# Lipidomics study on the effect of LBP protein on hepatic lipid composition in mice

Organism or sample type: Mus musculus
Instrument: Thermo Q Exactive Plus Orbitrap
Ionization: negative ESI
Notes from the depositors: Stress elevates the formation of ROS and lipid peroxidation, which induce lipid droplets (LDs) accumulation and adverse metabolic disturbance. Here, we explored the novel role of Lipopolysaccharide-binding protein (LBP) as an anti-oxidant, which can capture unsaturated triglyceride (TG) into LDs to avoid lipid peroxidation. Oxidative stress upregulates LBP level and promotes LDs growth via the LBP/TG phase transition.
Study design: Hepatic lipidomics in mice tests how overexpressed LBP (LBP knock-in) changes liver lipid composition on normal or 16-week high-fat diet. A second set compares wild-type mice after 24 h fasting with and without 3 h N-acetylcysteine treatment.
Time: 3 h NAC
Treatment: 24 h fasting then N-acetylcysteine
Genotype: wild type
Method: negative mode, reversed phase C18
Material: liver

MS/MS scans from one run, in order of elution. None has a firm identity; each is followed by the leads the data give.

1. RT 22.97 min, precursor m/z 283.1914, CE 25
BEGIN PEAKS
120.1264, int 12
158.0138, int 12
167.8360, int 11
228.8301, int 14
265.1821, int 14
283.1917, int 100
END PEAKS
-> Best ion formula, uncertain: C16H27O4-. The spectrum may be mixed.

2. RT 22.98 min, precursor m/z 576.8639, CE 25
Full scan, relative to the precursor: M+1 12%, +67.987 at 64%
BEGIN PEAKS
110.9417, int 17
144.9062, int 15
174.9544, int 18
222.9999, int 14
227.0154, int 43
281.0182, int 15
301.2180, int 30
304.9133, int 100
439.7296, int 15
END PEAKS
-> Likely inorganic or metal-containing ion.

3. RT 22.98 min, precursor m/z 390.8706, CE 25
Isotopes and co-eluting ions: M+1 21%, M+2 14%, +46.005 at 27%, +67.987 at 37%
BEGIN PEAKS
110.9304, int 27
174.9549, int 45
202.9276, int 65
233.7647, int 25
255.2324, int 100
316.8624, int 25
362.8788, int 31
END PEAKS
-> Likely inorganic or metal-containing ion.

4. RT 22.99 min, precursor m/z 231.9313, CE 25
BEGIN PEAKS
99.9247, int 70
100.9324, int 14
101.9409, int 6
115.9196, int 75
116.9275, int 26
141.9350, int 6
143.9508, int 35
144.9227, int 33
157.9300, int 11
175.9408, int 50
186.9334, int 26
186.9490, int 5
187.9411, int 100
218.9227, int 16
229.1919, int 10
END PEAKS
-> Likely inorganic or metal-containing ion.

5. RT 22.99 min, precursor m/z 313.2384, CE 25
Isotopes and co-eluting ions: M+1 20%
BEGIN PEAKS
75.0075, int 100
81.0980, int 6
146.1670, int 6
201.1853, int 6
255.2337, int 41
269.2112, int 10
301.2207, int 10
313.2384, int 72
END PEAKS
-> C18H33O4-; most likely C18H34O4 as [M-H]-. No structure assigned.

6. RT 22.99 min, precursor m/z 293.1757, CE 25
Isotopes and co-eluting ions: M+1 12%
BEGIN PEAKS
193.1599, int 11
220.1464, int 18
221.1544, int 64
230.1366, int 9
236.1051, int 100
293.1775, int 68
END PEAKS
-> Candidate ion formulas, none certain: C17H25O4- (90% of fragment height). Under C17H25O4-: fragment formulas: 221.1544 C14H21O2-, 193.1599 C13H21O-. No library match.

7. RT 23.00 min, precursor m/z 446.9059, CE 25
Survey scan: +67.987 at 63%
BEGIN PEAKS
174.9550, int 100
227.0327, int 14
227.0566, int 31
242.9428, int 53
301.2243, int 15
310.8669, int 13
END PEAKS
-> Likely inorganic or metal-containing ion.

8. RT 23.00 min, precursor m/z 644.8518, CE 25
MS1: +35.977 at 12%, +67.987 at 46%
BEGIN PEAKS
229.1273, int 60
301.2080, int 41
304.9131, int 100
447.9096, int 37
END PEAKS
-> Likely inorganic or metal-containing ion. This scan alone may not settle the call.
